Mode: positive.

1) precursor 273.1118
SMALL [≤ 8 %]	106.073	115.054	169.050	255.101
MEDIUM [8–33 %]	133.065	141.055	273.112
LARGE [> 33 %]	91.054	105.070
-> Likely formula C16H16O4 ([M+H]+, ion C16H17O4+). Estimated probability 1.00. Eluted at 610 s.
Peaks:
  91.054 C7H7+
  105.070 C8H9+
  133.065 C9H9O+
  141.055 C7H9O3+
  255.101 C16H15O3+
  273.112 C16H17O4+ precursor
Structure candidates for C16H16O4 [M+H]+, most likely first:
  2',6'-dihydroxy-4'-methoxydihydrochalcone, COc1cc(O)c(C(=O)CCc2ccccc2)c(O)c1: 0.30
  something else: 0.70

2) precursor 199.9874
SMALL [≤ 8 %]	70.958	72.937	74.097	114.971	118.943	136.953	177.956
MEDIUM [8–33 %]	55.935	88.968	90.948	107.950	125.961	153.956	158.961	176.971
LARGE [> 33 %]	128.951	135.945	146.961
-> Reads as inorganic or metal-containing ion. Estimated probability 0.80. Eluted at 453 s.

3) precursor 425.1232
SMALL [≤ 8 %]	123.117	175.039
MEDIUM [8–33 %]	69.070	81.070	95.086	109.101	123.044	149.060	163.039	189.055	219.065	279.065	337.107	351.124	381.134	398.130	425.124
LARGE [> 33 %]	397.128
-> The ion is C23H21O8+. This scan alone may not settle the call. Estimated probability 0.92. Eluted at 540 s.
Peaks:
  69.070 C5H9+
  81.070 C6H9+
  95.086 C7H11+
  109.101 C8H13+
  123.044 C7H7O2+
  149.060 C9H9O2+
  163.039 C9H7O3+
  175.039 C10H7O3+
  189.055 C11H9O3+
  219.065 C12H11O4+
  279.065 C17H11O4+
  337.107 C20H17O5+
  351.124 C21H19O5+
  381.134 C22H21O6+
  397.128 C22H21O7+
  425.124 C23H21O8+ precursor
Structure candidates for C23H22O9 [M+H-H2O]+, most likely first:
  Villol, C=C(C)C1Cc2c(cc(O)c3c2OC2C(O)Oc4cc(OC)c(OC)cc4C2(O)C3=O)O1: 0.23
  something else: 0.77

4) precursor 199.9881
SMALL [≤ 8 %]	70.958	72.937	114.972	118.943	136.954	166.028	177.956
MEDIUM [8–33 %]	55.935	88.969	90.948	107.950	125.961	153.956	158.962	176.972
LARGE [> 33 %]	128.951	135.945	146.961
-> Reads as inorganic or metal-containing ion. Estimated probability 0.80. Eluted at 612 s.

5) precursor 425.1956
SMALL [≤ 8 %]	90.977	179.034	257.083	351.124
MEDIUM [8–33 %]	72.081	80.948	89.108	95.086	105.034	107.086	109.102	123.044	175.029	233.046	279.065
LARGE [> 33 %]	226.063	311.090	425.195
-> Tentative composition C25H29O6+. Estimated probability 0.76. Eluted at 552 s.
Peaks:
  95.086 C7H11+
  105.034 C7H5O+
  107.086 C8H11+
  109.102 C8H13+
  123.044 C7H7O2+
  179.034 C9H7O4+
  226.063 C14H10O3+•
  233.046 C12H9O5+
  279.065 C17H11O4+
  311.090 C18H15O5+
  351.124 C21H19O5+
  425.195 C25H29O6+ precursor

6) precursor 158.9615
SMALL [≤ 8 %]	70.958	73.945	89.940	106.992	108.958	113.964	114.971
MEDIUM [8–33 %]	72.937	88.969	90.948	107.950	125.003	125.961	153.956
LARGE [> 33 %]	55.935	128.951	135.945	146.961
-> Reads as inorganic or metal-containing ion. Estimated probability 0.80. Eluted at 612 s.

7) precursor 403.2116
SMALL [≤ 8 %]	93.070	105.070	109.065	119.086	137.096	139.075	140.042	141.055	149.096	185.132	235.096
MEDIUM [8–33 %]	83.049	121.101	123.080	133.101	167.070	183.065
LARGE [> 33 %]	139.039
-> Likely formula C23H30O6 ([M+H]+, ion C23H31O6+). Class: Pyrans. Estimated probability 0.72. Eluted at 602 s.
Peaks:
  83.049 C5H7O+
  93.070 C7H9+
  105.070 C8H9+
  109.065 C7H9O+
  119.086 C9H11+
  121.101 C9H13+
  123.080 C8H11O+
  133.101 C10H13+
  139.039 C7H7O3+
  139.075 C8H11O2+
  141.055 C7H9O3+
  149.096 C10H13O+
  167.070 C9H11O3+
  183.065 C9H11O4+
  235.096 C13H15O4+
Structure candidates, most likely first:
  COc1cc(=O)oc(C2(C)OC2C(C)=CC(C)=CC2(C)OC(C)C3(C)OC23)c1C as [M+H]+: 0.18
  COc1cc(=O)oc(C(C)=CC(C)(O)C(O)C(C)=CC2(C)OC(C)C3(C)OC23)c1C as [M+H-H2O]+: 0.05
  COc1cc(=O)oc(C(C)(O)C(O)C(C)=CC(C)=CC2(C)OC(C)C3(C)OC23)c1C as [M+H-H2O]+: 0.05
  something else: 0.72

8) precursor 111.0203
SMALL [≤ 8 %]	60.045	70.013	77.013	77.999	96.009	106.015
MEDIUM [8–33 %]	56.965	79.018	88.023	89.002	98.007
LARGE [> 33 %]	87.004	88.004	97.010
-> Unassigned. Eluted at 487 s.

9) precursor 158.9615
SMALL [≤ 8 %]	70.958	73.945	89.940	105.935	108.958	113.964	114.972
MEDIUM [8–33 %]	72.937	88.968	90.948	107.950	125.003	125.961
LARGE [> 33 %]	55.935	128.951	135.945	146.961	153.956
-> Reads as inorganic or metal-containing ion. Estimated probability 0.80. Eluted at 623 s.

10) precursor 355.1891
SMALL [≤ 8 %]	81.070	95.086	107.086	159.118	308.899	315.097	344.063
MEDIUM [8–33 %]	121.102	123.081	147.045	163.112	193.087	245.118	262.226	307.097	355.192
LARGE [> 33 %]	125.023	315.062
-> Tentative composition C22H27O4+. This scan alone may not settle the call. Eluted at 613 s.

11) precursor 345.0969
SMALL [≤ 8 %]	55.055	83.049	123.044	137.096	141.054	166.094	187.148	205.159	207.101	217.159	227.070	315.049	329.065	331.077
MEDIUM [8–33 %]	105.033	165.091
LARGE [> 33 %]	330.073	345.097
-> [M+H]+ of C18H16O7; probably Pachypodol, COc1cc(O)c2c(=O)c(OC)c(-c3ccc(O)c(OC)c3)oc2c1 or a near isomer. Class: Flavonoids. Estimated probability 0.89. Eluted at 548 s.
Peaks:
  83.049 C5H7O+
  105.033 C7H5O+
  123.044 C7H7O2+
  165.091 C10H13O2+
  315.049 C16H11O7+
  329.065 C17H13O7+
  330.073 C17H14O7+•
  345.097 C18H17O7+ precursor
Structure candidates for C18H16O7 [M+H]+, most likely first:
  Pachypodol, COc1cc(O)c2c(=O)c(OC)c(-c3ccc(O)c(OC)c3)oc2c1: 0.48
  Ayanin, COc1cc(O)c2c(=O)c(OC)c(-c3ccc(OC)c(O)c3)oc2c1: 0.14
  something else: 0.38

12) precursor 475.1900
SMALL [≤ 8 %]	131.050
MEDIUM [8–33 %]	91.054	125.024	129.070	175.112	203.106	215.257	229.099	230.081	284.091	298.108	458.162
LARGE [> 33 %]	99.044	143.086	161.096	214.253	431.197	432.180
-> Low-mass fragments fit 143.086 C11H11+, 129.070 C10H9+, 125.024 C6H5O3+, 99.044 C5H7O2+, 91.054 C7H7+. Eluted at 487 s.

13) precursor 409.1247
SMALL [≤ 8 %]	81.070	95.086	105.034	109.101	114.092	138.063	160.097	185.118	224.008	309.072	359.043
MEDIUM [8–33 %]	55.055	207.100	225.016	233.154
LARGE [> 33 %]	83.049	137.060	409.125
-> [M+Na]+ of C21H22O7; probably CC=C(C)C(=O)OC(COc1c2occc2cc2ccc(=O)oc12)C(C)(C)O or a near isomer. Estimated probability 0.84. Eluted at 510 s.
Peaks:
  55.055 C4H7+
  81.070 C6H9+
  83.049 C5H7O+
  95.086 C7H11+
  105.034 C7H5O+
  109.101 C8H13+
  137.060 C8H9O2+
  185.118 C10H17O3+
  207.100 C10H16NaO3+
  225.016 C11H6NaO4+
  309.072 C16H14NaO5+
  409.125 C21H22NaO7+ precursor
Structure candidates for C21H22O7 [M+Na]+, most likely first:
  CC=C(C)C(=O)OC(COc1c2occc2cc2ccc(=O)oc12)C(C)(C)O: 0.26
  CC=C(C)C(=O)OC(C)(C)C(O)COc1c2occc2cc2ccc(=O)oc12: 0.18
  CC=C(C)C(=O)OC(COc1c2ccoc2cc2oc(=O)ccc12)C(C)(C)O: 0.10
  CC=C(C)C(=O)OC(C)(C)C(O)COc1c2ccoc2cc2oc(=O)ccc12 (in silico): 0.05
  something else: 0.41

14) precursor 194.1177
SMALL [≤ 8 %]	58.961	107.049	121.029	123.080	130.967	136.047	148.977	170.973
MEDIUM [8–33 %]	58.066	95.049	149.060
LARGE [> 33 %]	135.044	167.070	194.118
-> Likely formula C11H15NO2 ([M+H]+, ion C11H16NO2+). Estimated probability 0.73. Eluted at 597 s.
Peaks:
  58.066 C3H8N+
  95.049 C6H7O+
  123.080 C8H11O+
  135.044 C8H7O2+
  149.060 C9H9O2+
  194.118 C11H16NO2+ precursor

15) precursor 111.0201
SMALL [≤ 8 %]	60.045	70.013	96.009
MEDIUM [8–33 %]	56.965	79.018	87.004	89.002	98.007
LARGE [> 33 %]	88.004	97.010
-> No confident match or formula. Eluted at 549 s.

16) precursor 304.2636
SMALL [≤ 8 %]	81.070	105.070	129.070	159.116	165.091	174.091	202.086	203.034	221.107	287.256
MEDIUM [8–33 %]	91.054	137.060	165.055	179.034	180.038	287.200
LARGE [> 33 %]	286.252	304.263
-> The ion is C20H34NO+. Eluted at 458 s.

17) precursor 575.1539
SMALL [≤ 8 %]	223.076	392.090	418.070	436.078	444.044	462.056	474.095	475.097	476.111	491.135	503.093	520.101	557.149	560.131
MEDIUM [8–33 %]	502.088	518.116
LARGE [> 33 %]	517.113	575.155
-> [M+H]+ of C31H26O11; a weak lead is Aurasperone F, COc1cc(OC)c2c(O)c3c(=O)cc(C)oc3c(-c3c(O)cc4cc5c(c(O)c4c3OC)C(=O)CC(C)(O)O5)c2c1 or something close to it. Class: Naphthopyrans. Estimated probability 0.51. Eluted at 495 s.
Peaks:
  223.076 C15H11O2+
  474.095 C26H18O9+•
  476.111 C26H20O9+•
  491.135 C27H23O9+
  502.088 C27H18O10+•
  517.113 C28H21O10+
  560.131 C30H24O11+•
  575.155 C31H27O11+ precursor
Structure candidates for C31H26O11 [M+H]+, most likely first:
  Aurasperone F, COc1cc(OC)c2c(O)c3c(=O)cc(C)oc3c(-c3c(O)cc4cc5c(c(O)c4c3OC)C(=O)CC(C)(O)O5)c2c1: 0.18
  COc1cc(OC)c2c(O)c3c(c(-c4c(O)cc5cc(O)c6c(=O)cc(C)oc6c5c4OC)c2c1)OC(C)(O)CC3=O: 0.09
  Nigerasperone C, COc1cc(OC)c2c(O)c3c(c(-c4c(OC)c5c(O)c6c(O)cc(C)oc6cc5cc4=O)c2c1)OC(C)(O)CC3=O: 0.06
  something else: 0.67

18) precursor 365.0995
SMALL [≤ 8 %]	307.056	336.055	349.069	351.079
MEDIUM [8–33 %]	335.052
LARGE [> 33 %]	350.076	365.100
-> [M+Na]+ of C19H18O6; a weak lead is 6-Demethoxytangeretin, COc1ccc(-c2cc(=O)c3c(OC)cc(OC)c(OC)c3o2)cc1 or something close to it. Estimated probability 0.62. Eluted at 457 s.
Peaks:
  335.052 C17H12NaO6+
  350.076 C18H15NaO6+•
  365.100 C19H18NaO6+ precursor
Structure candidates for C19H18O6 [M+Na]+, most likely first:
  Scutellarein tetramethyl ether, COc1ccc(-c2cc(=O)c3c(OC)c(OC)c(OC)cc3o2)cc1: 0.30
  6-Demethoxytangeretin, COc1ccc(-c2cc(=O)c3c(OC)cc(OC)c(OC)c3o2)cc1: 0.07
  something else: 0.63

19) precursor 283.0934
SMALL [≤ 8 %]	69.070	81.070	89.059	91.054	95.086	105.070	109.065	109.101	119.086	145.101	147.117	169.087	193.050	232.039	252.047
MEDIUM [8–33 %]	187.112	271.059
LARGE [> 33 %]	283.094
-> Likely formula C15H16O4 ([M+Na]+, ion C15H16NaO4+). Another ion of the same compound would help confirm this. Estimated probability 0.85. Eluted at 484 s.
Peaks:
  69.070 C5H9+
  81.070 C6H9+
  91.054 C7H7+
  95.086 C7H11+
  105.070 C8H9+
  109.065 C7H9O+
  109.101 C8H13+
  119.086 C9H11+
  145.101 C11H13+
  147.117 C11H15+
  169.087 C9H13O3+
  187.112 C13H15O+
  193.050 C10H9O4+
  283.094 C15H16NaO4+ precursor

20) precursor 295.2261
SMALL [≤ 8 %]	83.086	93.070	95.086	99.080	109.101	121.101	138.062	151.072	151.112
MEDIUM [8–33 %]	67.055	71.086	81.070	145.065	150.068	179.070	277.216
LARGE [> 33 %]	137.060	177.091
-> Likely formula C18H30O3 ([M+H]+, ion C18H31O3+). Estimated probability 0.81. Eluted at 461 s.
Peaks:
  67.055 C5H7+
  71.086 C5H11+
  81.070 C6H9+
  83.086 C6H11+
  93.070 C7H9+
  95.086 C7H11+
  99.080 C6H11O+
  109.101 C8H13+
  121.101 C9H13+
  137.060 C8H9O2+
  145.065 C10H9O+
  150.068 C9H10O2+•
  151.112 C10H15O+
  277.216 C18H29O2+

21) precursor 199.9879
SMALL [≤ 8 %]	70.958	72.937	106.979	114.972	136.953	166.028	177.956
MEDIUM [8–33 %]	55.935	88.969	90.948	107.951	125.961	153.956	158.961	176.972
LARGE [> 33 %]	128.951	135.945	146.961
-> Reads as inorganic or metal-containing ion. Estimated probability 0.80. Eluted at 595 s.

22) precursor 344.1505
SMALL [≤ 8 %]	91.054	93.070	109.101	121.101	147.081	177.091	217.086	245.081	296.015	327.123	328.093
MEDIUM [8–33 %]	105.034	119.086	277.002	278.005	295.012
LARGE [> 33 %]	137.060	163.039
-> Tentative formulas, best first: C19H22NO5+, score 0.20. Low-mass fragments fit 119.086 C9H11+, 109.101 C8H13+, 91.054 C7H7+. Eluted at 503 s.

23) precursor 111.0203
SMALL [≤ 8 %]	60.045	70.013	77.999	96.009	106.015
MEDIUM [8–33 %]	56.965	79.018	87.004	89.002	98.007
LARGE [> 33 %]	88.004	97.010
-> No confident match or formula. Eluted at 606 s.

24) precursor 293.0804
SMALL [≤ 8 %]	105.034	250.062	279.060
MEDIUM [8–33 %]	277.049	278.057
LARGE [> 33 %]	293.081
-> [M+H]+ of C18H12O4; best candidate, uncertain: karanjin, COc1c(-c2ccccc2)oc2c(ccc3occc32)c1=O. Estimated probability 0.53. Eluted at 606 s.
Peaks:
  277.049 C17H9O4+
  278.057 C17H10O4+•
  293.081 C18H13O4+ precursor
Structure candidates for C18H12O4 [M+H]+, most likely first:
  karanjin, COc1c(-c2ccccc2)oc2c(ccc3occc32)c1=O: 0.53
  7-methoxy-8-phenylfuro[3,2-h]chromen-6-one, COc1c(-c2ccccc2)oc2c(ccc3ccoc32)c1=O: 0.13
  Ponganone XI, COc1c(-c2ccccc2)oc2cc3occc3cc2c1=O: 0.09
  CCc1c(C2=C=CC=C2)oc2c(cc(O)c3occc32)c1=O (in silico): 0.04
  something else: 0.21

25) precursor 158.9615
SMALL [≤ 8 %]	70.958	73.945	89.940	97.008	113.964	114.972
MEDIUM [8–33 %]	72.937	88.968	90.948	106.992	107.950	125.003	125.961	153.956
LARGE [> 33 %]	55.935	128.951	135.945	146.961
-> Reads as inorganic or metal-containing ion. Estimated probability 0.80. Eluted at 475 s.

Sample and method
MS platform: Q-Exactive plus
Study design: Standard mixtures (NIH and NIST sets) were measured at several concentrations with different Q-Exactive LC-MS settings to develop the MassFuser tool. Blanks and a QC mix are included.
Dose: concentration level 1
Run type: standard
Method: MS1 resolution 17K, TOP8
Material: NIH standard mixture
Study: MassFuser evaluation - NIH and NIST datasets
